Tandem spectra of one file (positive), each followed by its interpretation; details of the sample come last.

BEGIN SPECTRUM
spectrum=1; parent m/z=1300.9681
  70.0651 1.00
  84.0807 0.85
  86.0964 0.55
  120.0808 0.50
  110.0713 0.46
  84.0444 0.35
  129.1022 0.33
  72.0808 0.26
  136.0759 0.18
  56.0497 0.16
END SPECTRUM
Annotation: Small ions: 136.0759 C8H10NO+, 129.1022 C6H13N2O+, 120.0808 C8H10N+, 110.0713 C5H8N3+, 86.0964 C5H12N+, 84.0807 C5H10N+, 84.0444 C4H6NO+, 72.0808 C4H10N+, 70.0651 C4H8N+, 56.0497 C3H6N+. Often a marker: 136.0759 (tyrosine immonium), 120.0808 (phenylalanine immonium), 110.0713 (histidine immonium); isomers are possible. Elutes at 5.0 min.

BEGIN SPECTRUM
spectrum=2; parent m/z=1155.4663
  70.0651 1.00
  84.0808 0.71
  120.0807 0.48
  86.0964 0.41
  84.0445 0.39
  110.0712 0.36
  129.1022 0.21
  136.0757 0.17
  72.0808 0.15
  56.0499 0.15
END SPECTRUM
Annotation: Small ions: 136.0757 C8H10NO+, 129.1022 C6H13N2O+, 120.0807 C8H10N+, 110.0712 C5H8N3+, 86.0964 C5H12N+, 84.0808 C5H10N+, 84.0445 C4H6NO+, 72.0808 C4H10N+, 70.0651 C4H8N+, 56.0499 C3H6N+. Often a marker: 136.0757 (tyrosine immonium), 120.0807 (phenylalanine immonium), 110.0712 (histidine immonium); isomers are possible. Elutes at 5.0 min.

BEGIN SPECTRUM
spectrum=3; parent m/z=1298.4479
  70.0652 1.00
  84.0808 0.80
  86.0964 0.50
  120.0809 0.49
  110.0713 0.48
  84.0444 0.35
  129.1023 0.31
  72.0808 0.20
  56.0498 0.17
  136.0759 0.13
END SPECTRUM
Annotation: Small ions: 136.0759 C8H10NO+, 129.1023 C6H13N2O+, 120.0809 C8H10N+, 110.0713 C5H8N3+, 86.0964 C5H12N+, 84.0808 C5H10N+, 84.0444 C4H6NO+, 72.0808 C4H10N+, 70.0652 C4H8N+, 56.0498 C3H6N+. Often a marker: 120.0809 (phenylalanine immonium), 110.0713 (histidine immonium), 86.0964 (leucine or isoleucine immonium); isomers are possible. Elutes at 5.0 min.

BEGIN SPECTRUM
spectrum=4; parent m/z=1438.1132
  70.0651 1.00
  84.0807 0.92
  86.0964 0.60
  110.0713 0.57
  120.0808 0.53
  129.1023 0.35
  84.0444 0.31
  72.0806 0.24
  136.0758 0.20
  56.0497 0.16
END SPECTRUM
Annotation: Small ions: 136.0758 C8H10NO+, 129.1023 C6H13N2O+, 120.0808 C8H10N+, 110.0713 C5H8N3+, 86.0964 C5H12N+, 84.0807 C5H10N+, 84.0444 C4H6NO+, 72.0806 C4H10N+, 70.0651 C4H8N+, 56.0497 C3H6N+. Often a marker: 136.0758 (tyrosine immonium), 120.0808 (phenylalanine immonium), 110.0713 (histidine immonium); isomers are possible. Elutes at 5.0 min.

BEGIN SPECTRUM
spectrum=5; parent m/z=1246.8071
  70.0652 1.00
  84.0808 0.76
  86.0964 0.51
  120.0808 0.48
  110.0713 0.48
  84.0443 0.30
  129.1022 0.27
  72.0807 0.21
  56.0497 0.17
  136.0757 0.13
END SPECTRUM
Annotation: Small ions: 136.0757 C8H10NO+, 129.1022 C6H13N2O+, 120.0808 C8H10N+, 110.0713 C5H8N3+, 86.0964 C5H12N+, 84.0808 C5H10N+, 84.0443 C4H6NO+, 72.0807 C4H10N+, 70.0652 C4H8N+, 56.0497 C3H6N+. Often a marker: 120.0808 (phenylalanine immonium), 110.0713 (histidine immonium), 86.0964 (leucine or isoleucine immonium); isomers are possible. Elutes at 5.0 min.

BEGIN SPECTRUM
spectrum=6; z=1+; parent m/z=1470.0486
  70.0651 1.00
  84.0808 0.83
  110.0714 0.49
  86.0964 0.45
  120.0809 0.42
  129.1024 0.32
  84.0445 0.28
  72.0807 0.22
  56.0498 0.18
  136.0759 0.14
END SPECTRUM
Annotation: Small ions: 136.0759 C8H10NO+, 129.1024 C6H13N2O+, 120.0809 C8H10N+, 110.0714 C5H8N3+, 86.0964 C5H12N+, 84.0808 C5H10N+, 84.0445 C4H6NO+, 72.0807 C4H10N+, 70.0651 C4H8N+, 56.0498 C3H6N+. Often a marker: 120.0809 (phenylalanine immonium), 110.0714 (histidine immonium), 86.0964 (leucine or isoleucine immonium); isomers are possible. Elutes at 5.0 min.

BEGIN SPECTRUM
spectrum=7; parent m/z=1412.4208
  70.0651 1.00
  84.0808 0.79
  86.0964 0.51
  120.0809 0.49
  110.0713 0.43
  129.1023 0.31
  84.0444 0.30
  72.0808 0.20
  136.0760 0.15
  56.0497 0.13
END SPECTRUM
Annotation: Small ions: 136.0760 C8H10NO+, 129.1023 C6H13N2O+, 120.0809 C8H10N+, 110.0713 C5H8N3+, 86.0964 C5H12N+, 84.0808 C5H10N+, 84.0444 C4H6NO+, 72.0808 C4H10N+, 70.0651 C4H8N+, 56.0497 C3H6N+. Often a marker: 136.0760 (tyrosine immonium), 120.0809 (phenylalanine immonium), 110.0713 (histidine immonium); isomers are possible. Elutes at 5.1 min.

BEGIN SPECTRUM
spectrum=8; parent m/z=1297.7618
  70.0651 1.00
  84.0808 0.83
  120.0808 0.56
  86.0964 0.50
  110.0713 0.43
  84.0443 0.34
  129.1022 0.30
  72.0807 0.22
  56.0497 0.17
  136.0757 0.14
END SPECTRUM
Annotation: Small ions: 136.0757 C8H10NO+, 129.1022 C6H13N2O+, 120.0808 C8H10N+, 110.0713 C5H8N3+, 86.0964 C5H12N+, 84.0808 C5H10N+, 84.0443 C4H6NO+, 72.0807 C4H10N+, 70.0651 C4H8N+, 56.0497 C3H6N+. Often a marker: 120.0808 (phenylalanine immonium), 110.0713 (histidine immonium), 86.0964 (leucine or isoleucine immonium); isomers are possible. Elutes at 5.1 min.

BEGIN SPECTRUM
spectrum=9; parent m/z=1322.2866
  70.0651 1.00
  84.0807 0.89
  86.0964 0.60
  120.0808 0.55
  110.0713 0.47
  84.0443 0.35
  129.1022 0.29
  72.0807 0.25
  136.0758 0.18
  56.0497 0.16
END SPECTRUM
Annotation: Small ions: 136.0758 C8H10NO+, 129.1022 C6H13N2O+, 120.0808 C8H10N+, 110.0713 C5H8N3+, 86.0964 C5H12N+, 84.0807 C5H10N+, 84.0443 C4H6NO+, 72.0807 C4H10N+, 70.0651 C4H8N+, 56.0497 C3H6N+. Often a marker: 136.0758 (tyrosine immonium), 120.0808 (phenylalanine immonium), 110.0713 (histidine immonium); isomers are possible. Elutes at 5.1 min.

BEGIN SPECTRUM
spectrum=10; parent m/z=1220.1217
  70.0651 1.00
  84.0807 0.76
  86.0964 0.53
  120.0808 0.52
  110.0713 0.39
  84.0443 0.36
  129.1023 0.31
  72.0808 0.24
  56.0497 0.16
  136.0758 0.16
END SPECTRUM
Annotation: Small ions: 136.0758 C8H10NO+, 129.1023 C6H13N2O+, 120.0808 C8H10N+, 110.0713 C5H8N3+, 86.0964 C5H12N+, 84.0807 C5H10N+, 84.0443 C4H6NO+, 72.0808 C4H10N+, 70.0651 C4H8N+, 56.0497 C3H6N+. Often a marker: 136.0758 (tyrosine immonium), 120.0808 (phenylalanine immonium), 110.0713 (histidine immonium); isomers are possible. Elutes at 5.1 min.

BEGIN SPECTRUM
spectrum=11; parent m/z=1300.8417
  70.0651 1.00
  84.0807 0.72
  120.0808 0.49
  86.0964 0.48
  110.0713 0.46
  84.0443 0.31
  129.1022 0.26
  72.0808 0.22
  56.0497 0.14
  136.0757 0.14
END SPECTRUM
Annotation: Small ions: 136.0757 C8H10NO+, 129.1022 C6H13N2O+, 120.0808 C8H10N+, 110.0713 C5H8N3+, 86.0964 C5H12N+, 84.0807 C5H10N+, 84.0443 C4H6NO+, 72.0808 C4H10N+, 70.0651 C4H8N+, 56.0497 C3H6N+. Often a marker: 120.0808 (phenylalanine immonium), 110.0713 (histidine immonium), 86.0964 (leucine or isoleucine immonium); isomers are possible. Elutes at 5.1 min.

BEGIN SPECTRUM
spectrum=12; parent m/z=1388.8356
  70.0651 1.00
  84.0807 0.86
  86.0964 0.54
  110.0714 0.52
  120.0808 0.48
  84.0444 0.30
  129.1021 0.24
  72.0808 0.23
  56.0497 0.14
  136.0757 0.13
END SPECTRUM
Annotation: Small ions: 136.0757 C8H10NO+, 129.1021 C6H13N2O+, 120.0808 C8H10N+, 110.0714 C5H8N3+, 86.0964 C5H12N+, 84.0807 C5H10N+, 84.0444 C4H6NO+, 72.0808 C4H10N+, 70.0651 C4H8N+, 56.0497 C3H6N+. Often a marker: 120.0808 (phenylalanine immonium), 110.0714 (histidine immonium), 86.0964 (leucine or isoleucine immonium); isomers are possible. Elutes at 5.1 min.

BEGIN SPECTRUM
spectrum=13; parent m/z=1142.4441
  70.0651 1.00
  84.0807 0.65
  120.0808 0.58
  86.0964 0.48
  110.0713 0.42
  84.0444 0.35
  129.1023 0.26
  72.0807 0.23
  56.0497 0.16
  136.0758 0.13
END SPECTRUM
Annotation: Small ions: 136.0758 C8H10NO+, 129.1023 C6H13N2O+, 120.0808 C8H10N+, 110.0713 C5H8N3+, 86.0964 C5H12N+, 84.0807 C5H10N+, 84.0444 C4H6NO+, 72.0807 C4H10N+, 70.0651 C4H8N+, 56.0497 C3H6N+. Often a marker: 120.0808 (phenylalanine immonium), 110.0713 (histidine immonium), 86.0964 (leucine or isoleucine immonium); isomers are possible. Elutes at 5.1 min.

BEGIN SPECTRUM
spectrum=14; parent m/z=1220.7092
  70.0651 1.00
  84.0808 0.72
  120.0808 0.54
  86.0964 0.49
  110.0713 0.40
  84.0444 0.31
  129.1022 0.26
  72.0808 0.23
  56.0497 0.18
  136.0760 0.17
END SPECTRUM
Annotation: Small ions: 136.0760 C8H10NO+, 129.1022 C6H13N2O+, 120.0808 C8H10N+, 110.0713 C5H8N3+, 86.0964 C5H12N+, 84.0808 C5H10N+, 84.0444 C4H6NO+, 72.0808 C4H10N+, 70.0651 C4H8N+, 56.0497 C3H6N+. Often a marker: 136.0760 (tyrosine immonium), 120.0808 (phenylalanine immonium), 110.0713 (histidine immonium); isomers are possible. Elutes at 5.1 min.

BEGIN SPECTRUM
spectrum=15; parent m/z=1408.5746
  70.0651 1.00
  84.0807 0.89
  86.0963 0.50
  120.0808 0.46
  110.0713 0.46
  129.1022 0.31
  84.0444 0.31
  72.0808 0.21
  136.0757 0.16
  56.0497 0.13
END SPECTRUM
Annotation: Small ions: 136.0757 C8H10NO+, 129.1022 C6H13N2O+, 120.0808 C8H10N+, 110.0713 C5H8N3+, 86.0963 C5H12N+, 84.0807 C5H10N+, 84.0444 C4H6NO+, 72.0808 C4H10N+, 70.0651 C4H8N+, 56.0497 C3H6N+. Often a marker: 136.0757 (tyrosine immonium), 120.0808 (phenylalanine immonium), 110.0713 (histidine immonium); isomers are possible. Elutes at 5.1 min.

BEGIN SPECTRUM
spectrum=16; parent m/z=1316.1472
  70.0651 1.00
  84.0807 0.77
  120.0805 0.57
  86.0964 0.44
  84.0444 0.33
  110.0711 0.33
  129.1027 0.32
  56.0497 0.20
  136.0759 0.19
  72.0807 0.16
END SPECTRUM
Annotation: Small ions: 136.0759 C8H10NO+, 129.1027 C6H13N2O+, 120.0805 C8H10N+, 110.0711 C5H8N3+, 86.0964 C5H12N+, 84.0807 C5H10N+, 84.0444 C4H6NO+, 72.0807 C4H10N+, 70.0651 C4H8N+, 56.0497 C3H6N+. Often a marker: 136.0759 (tyrosine immonium), 120.0805 (phenylalanine immonium), 110.0711 (histidine immonium); isomers are possible. Elutes at 5.2 min.

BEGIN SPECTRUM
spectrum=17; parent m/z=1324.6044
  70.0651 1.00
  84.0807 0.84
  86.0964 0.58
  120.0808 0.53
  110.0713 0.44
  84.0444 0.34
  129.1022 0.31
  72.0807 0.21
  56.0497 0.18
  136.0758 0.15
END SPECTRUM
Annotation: Small ions: 136.0758 C8H10NO+, 129.1022 C6H13N2O+, 120.0808 C8H10N+, 110.0713 C5H8N3+, 86.0964 C5H12N+, 84.0807 C5H10N+, 84.0444 C4H6NO+, 72.0807 C4H10N+, 70.0651 C4H8N+, 56.0497 C3H6N+. Often a marker: 136.0758 (tyrosine immonium), 120.0808 (phenylalanine immonium), 110.0713 (histidine immonium); isomers are possible. Elutes at 5.2 min.

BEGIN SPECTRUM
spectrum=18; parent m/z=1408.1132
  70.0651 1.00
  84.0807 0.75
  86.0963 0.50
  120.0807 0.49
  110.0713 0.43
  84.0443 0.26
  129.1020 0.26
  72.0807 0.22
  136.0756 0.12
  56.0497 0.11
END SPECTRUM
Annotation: Small ions: 136.0756 C8H10NO+, 129.1020 C6H13N2O+, 120.0807 C8H10N+, 110.0713 C5H8N3+, 86.0963 C5H12N+, 84.0807 C5H10N+, 84.0443 C4H6NO+, 72.0807 C4H10N+, 70.0651 C4H8N+, 56.0497 C3H6N+. Often a marker: 120.0807 (phenylalanine immonium), 110.0713 (histidine immonium), 86.0963 (leucine or isoleucine immonium); isomers are possible. Elutes at 5.2 min.

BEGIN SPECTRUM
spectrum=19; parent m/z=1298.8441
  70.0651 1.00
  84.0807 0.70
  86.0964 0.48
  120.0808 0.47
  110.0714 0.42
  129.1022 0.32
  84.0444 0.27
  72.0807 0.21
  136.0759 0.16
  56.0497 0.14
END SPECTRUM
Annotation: Small ions: 136.0759 C8H10NO+, 129.1022 C6H13N2O+, 120.0808 C8H10N+, 110.0714 C5H8N3+, 86.0964 C5H12N+, 84.0807 C5H10N+, 84.0444 C4H6NO+, 72.0807 C4H10N+, 70.0651 C4H8N+, 56.0497 C3H6N+. Often a marker: 136.0759 (tyrosine immonium), 120.0808 (phenylalanine immonium), 110.0714 (histidine immonium); isomers are possible. Elutes at 5.2 min.

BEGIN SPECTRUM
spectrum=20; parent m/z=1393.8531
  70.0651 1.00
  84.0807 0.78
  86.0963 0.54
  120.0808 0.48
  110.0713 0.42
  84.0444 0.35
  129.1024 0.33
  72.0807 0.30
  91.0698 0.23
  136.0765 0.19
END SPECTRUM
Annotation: Small ions: 129.1024 C6H13N2O+, 120.0808 C8H10N+, 110.0713 C5H8N3+, 86.0963 C5H12N+, 84.0807 C5H10N+, 84.0444 C4H6NO+, 72.0807 C4H10N+, 70.0651 C4H8N+. Often a marker: 120.0808 (phenylalanine immonium), 110.0713 (histidine immonium), 86.0963 (leucine or isoleucine immonium); isomers are possible. Elutes at 5.2 min.

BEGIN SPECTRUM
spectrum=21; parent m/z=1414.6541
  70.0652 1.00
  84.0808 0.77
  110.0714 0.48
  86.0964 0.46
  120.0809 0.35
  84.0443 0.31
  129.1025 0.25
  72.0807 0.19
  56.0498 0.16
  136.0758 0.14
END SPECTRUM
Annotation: Small ions: 136.0758 C8H10NO+, 129.1025 C6H13N2O+, 120.0809 C8H10N+, 110.0714 C5H8N3+, 86.0964 C5H12N+, 84.0808 C5H10N+, 84.0443 C4H6NO+, 72.0807 C4H10N+, 70.0652 C4H8N+, 56.0498 C3H6N+. Often a marker: 120.0809 (phenylalanine immonium), 110.0714 (histidine immonium), 86.0964 (leucine or isoleucine immonium); isomers are possible. Elutes at 5.2 min.

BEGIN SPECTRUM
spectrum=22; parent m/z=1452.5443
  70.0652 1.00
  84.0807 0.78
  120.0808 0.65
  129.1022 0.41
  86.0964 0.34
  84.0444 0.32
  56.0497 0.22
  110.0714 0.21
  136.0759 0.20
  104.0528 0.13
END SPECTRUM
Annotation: Small ions: 136.0759 C8H10NO+, 129.1022 C6H13N2O+, 120.0808 C8H10N+, 110.0714 C5H8N3+, 86.0964 C5H12N+, 84.0807 C5H10N+, 84.0444 C4H6NO+, 70.0652 C4H8N+, 56.0497 C3H6N+. Often a marker: 136.0759 (tyrosine immonium), 120.0808 (phenylalanine immonium), 110.0714 (histidine immonium); isomers are possible. Elutes at 5.2 min.

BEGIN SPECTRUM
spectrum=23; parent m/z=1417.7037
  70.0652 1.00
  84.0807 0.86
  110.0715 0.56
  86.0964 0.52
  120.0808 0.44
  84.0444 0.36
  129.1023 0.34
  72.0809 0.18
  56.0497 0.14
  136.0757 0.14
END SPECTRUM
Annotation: Small ions: 136.0757 C8H10NO+, 129.1023 C6H13N2O+, 120.0808 C8H10N+, 110.0715 C5H8N3+, 86.0964 C5H12N+, 84.0807 C5H10N+, 84.0444 C4H6NO+, 72.0809 C4H10N+, 70.0652 C4H8N+, 56.0497 C3H6N+. Often a marker: 120.0808 (phenylalanine immonium), 110.0715 (histidine immonium), 86.0964 (leucine or isoleucine immonium); isomers are possible. Elutes at 5.2 min.

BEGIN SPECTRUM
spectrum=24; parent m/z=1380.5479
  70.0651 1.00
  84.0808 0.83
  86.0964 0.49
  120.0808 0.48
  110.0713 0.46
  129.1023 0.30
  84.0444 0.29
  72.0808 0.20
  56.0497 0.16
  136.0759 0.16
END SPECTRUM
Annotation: Small ions: 136.0759 C8H10NO+, 129.1023 C6H13N2O+, 120.0808 C8H10N+, 110.0713 C5H8N3+, 86.0964 C5H12N+, 84.0808 C5H10N+, 84.0444 C4H6NO+, 72.0808 C4H10N+, 70.0651 C4H8N+, 56.0497 C3H6N+. Often a marker: 136.0759 (tyrosine immonium), 120.0808 (phenylalanine immonium), 110.0713 (histidine immonium); isomers are possible. Elutes at 5.3 min.

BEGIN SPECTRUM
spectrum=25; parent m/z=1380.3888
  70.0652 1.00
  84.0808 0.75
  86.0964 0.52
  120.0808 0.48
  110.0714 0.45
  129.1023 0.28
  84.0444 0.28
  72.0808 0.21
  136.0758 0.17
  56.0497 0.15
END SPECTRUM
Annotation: Small ions: 136.0758 C8H10NO+, 129.1023 C6H13N2O+, 120.0808 C8H10N+, 110.0714 C5H8N3+, 86.0964 C5H12N+, 84.0808 C5H10N+, 84.0444 C4H6NO+, 72.0808 C4H10N+, 70.0652 C4H8N+, 56.0497 C3H6N+. Often a marker: 136.0758 (tyrosine immonium), 120.0808 (phenylalanine immonium), 110.0714 (histidine immonium); isomers are possible. Elutes at 5.3 min.

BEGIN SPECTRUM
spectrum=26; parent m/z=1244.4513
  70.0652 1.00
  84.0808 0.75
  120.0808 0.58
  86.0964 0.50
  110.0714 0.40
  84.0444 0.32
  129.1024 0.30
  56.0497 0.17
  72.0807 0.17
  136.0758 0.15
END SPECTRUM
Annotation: Small ions: 136.0758 C8H10NO+, 129.1024 C6H13N2O+, 120.0808 C8H10N+, 110.0714 C5H8N3+, 86.0964 C5H12N+, 84.0808 C5H10N+, 84.0444 C4H6NO+, 72.0807 C4H10N+, 70.0652 C4H8N+, 56.0497 C3H6N+. Often a marker: 136.0758 (tyrosine immonium), 120.0808 (phenylalanine immonium), 110.0714 (histidine immonium); isomers are possible. Elutes at 5.3 min.

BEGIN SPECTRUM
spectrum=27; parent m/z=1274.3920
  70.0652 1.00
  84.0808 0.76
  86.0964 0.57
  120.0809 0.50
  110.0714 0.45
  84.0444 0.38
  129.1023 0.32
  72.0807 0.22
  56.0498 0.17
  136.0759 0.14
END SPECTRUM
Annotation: Small ions: 136.0759 C8H10NO+, 129.1023 C6H13N2O+, 120.0809 C8H10N+, 110.0714 C5H8N3+, 86.0964 C5H12N+, 84.0808 C5H10N+, 84.0444 C4H6NO+, 72.0807 C4H10N+, 70.0652 C4H8N+, 56.0498 C3H6N+. Often a marker: 120.0809 (phenylalanine immonium), 110.0714 (histidine immonium), 86.0964 (leucine or isoleucine immonium); isomers are possible. Elutes at 5.3 min.

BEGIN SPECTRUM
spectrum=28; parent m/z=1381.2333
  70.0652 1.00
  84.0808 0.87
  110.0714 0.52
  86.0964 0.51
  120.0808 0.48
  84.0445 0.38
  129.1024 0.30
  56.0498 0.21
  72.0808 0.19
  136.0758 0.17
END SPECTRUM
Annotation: Small ions: 136.0758 C8H10NO+, 129.1024 C6H13N2O+, 120.0808 C8H10N+, 110.0714 C5H8N3+, 86.0964 C5H12N+, 84.0808 C5H10N+, 84.0445 C4H6NO+, 72.0808 C4H10N+, 70.0652 C4H8N+, 56.0498 C3H6N+. Often a marker: 136.0758 (tyrosine immonium), 120.0808 (phenylalanine immonium), 110.0714 (histidine immonium); isomers are possible. Elutes at 5.3 min.

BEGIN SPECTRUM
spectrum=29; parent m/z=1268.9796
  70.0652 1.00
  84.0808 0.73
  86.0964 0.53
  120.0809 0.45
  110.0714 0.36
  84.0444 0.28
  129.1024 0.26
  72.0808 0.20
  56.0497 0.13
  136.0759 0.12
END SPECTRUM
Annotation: Small ions: 136.0759 C8H10NO+, 129.1024 C6H13N2O+, 120.0809 C8H10N+, 110.0714 C5H8N3+, 86.0964 C5H12N+, 84.0808 C5H10N+, 84.0444 C4H6NO+, 72.0808 C4H10N+, 70.0652 C4H8N+, 56.0497 C3H6N+. Often a marker: 120.0809 (phenylalanine immonium), 110.0714 (histidine immonium), 86.0964 (leucine or isoleucine immonium); isomers are possible. Elutes at 5.3 min.

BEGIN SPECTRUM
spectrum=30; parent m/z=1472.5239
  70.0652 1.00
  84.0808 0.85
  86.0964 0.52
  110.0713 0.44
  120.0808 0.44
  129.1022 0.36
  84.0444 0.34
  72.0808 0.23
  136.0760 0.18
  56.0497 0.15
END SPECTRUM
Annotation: Small ions: 136.0760 C8H10NO+, 129.1022 C6H13N2O+, 120.0808 C8H10N+, 110.0713 C5H8N3+, 86.0964 C5H12N+, 84.0808 C5H10N+, 84.0444 C4H6NO+, 72.0808 C4H10N+, 70.0652 C4H8N+, 56.0497 C3H6N+. Often a marker: 136.0760 (tyrosine immonium), 120.0808 (phenylalanine immonium), 110.0713 (histidine immonium); isomers are possible. Elutes at 5.3 min.

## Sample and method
Source: Mus musculus
MS platform: Q Exactive
Study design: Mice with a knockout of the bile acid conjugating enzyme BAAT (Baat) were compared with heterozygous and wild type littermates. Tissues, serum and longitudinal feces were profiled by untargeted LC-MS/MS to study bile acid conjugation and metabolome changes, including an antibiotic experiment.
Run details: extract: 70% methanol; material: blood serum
Study: BAAT knockout mouse metabolome
Repository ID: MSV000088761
